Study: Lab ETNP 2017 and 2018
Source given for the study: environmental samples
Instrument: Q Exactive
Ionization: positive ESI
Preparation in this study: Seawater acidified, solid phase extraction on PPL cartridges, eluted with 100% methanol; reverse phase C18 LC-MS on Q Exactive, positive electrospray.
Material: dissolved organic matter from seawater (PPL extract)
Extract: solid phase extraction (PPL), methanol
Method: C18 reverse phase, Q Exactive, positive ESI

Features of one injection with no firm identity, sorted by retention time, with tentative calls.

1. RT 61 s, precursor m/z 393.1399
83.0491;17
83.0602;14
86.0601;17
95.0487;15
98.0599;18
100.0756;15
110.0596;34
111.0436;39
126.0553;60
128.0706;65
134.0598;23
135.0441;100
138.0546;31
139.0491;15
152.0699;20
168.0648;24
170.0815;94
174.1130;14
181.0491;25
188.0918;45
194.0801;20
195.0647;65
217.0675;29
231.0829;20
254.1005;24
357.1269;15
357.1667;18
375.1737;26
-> By mass alone: 174.1130 C8H16NO3+, 170.0815 C8H12NO3+, 128.0706 C6H10NO2+, 126.0553 C6H8NO2+, 100.0756 C5H10NO+, 98.0599 C5H8NO+, 86.0601 C4H8NO+, 83.0602 C4H7N2+, 83.0491 C5H7O+. Formula candidates: C17H21N4O7+, score 0.44.

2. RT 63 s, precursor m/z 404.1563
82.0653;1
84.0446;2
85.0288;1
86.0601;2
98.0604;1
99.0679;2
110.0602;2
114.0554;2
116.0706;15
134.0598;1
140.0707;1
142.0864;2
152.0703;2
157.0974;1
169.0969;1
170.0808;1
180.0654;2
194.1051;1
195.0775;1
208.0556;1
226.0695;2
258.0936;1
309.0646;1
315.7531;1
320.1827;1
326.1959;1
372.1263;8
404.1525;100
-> By mass alone: 157.0974 C7H13N2O2+, 152.0703 C8H10NO2+, 142.0864 C7H12NO2+, 140.0707 C7H10NO2+, 116.0706 C5H10NO2+, 114.0554 C5H8NO2+, 110.0602 C6H8NO+, 98.0604 C5H8NO+, 86.0601 C4H8NO+, 85.0288 C4H5O2+, 84.0446 C4H6NO+, 82.0653 C5H8N+.

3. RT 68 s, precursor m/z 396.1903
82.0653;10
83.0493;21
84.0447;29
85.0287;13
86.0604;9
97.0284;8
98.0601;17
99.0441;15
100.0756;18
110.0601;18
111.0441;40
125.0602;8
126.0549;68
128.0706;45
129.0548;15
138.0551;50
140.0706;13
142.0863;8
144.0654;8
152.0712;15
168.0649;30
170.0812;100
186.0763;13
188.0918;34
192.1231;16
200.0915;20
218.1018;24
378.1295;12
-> By mass alone: 170.0812 C8H12NO3+, 152.0712 C8H10NO2+, 144.0654 C6H10NO3+, 142.0863 C7H12NO2+, 140.0706 C7H10NO2+, 138.0551 C7H8NO2+, 129.0548 C6H9O3+, 128.0706 C6H10NO2+, 126.0549 C6H8NO2+, 125.0602 C7H9O2+, 111.0441 C6H7O2+, 110.0601 C6H8NO+, 100.0756 C5H10NO+, 99.0441 C5H7O2+, 98.0601 C5H8NO+, 97.0284 C5H5O2+, 86.0604 C4H8NO+, 85.0287 C4H5O2+, 84.0447 C4H6NO+, 83.0493 C5H7O+, 82.0653 C5H8N+. Often a marker: 84.0447 (glutamate or glutamine fragment); isomers are possible.

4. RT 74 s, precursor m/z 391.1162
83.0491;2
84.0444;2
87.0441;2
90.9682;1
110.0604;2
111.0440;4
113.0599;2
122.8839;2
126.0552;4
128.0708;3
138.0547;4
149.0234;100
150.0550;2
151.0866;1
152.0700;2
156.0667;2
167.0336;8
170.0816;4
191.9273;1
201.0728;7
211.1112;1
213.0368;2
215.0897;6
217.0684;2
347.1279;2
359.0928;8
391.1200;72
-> Formula candidates: C15H23N2O8S+, score 0.31.

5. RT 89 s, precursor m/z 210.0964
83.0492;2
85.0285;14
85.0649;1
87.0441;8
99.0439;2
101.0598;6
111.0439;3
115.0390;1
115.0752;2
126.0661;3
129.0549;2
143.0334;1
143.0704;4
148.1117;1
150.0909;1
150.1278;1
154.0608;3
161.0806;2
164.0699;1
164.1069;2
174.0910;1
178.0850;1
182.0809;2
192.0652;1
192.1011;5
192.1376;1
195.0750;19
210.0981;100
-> By mass alone: 164.1069 C10H14NO+, 154.0608 C6H8N3O2+, 150.1278 C10H16N+, 143.0704 C7H11O3+, 126.0661 C5H8N3O+, 101.0598 C5H9O2+, 87.0441 C4H7O2+, 85.0649 C5H9O+, 83.0492 C5H7O+.

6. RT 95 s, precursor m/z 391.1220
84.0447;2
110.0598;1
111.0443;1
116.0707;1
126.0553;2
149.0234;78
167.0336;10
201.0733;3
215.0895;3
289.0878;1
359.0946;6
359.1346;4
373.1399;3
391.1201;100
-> C14H24NaO11+; most likely C14H24O11 as [M+Na]+. No structure assigned. Another ion of the same compound would help confirm this.
Peak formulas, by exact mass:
391.1201 precursor
359.0946 C13H20NaO10+ (loss of CH4O)
215.0895 C8H16NaO5+ (loss of C6H8O6)
167.0336 C8H7O4+
149.0234 C8H5O3+

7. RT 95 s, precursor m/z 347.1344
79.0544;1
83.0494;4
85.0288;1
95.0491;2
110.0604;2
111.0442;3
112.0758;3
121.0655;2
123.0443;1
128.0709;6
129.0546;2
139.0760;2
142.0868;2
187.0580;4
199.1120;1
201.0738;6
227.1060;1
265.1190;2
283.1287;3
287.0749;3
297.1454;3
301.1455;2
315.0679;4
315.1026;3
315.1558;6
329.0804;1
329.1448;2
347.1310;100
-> By mass alone: 142.0868 C7H12NO2+, 139.0760 C8H11O2+, 129.0546 C6H9O3+, 128.0709 C6H10NO2+, 123.0443 C7H7O2+, 121.0655 C8H9O+, 112.0758 C6H10NO+, 111.0442 C6H7O2+, 110.0604 C6H8NO+, 95.0491 C6H7O+, 85.0288 C4H5O2+, 83.0494 C5H7O+, 79.0544 C6H7+.

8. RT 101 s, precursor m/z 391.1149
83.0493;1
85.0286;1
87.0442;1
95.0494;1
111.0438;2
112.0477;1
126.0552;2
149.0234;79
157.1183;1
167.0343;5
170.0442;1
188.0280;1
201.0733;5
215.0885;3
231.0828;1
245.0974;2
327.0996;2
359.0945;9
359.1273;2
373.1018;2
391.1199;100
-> No annotation.
